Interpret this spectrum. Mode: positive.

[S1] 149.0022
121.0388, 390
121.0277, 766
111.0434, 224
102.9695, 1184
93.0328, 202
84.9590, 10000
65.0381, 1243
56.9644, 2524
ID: Reads as inorganic or metal-containing ion. A better scan would help confirm this. Estimated probability 0.77. Retention 1080 s.

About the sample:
Sample origin: Homo sapiens
Mass spectrometer: Orbitrap Fusion Lumos
Preparation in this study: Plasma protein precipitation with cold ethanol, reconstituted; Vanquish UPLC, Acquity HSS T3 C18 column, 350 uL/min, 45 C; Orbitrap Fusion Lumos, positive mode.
Method: C18 HSS T3, positive mode
Extract: cold ethanol protein precipitation
Material: plasma (NIST SRM 1950)
Title: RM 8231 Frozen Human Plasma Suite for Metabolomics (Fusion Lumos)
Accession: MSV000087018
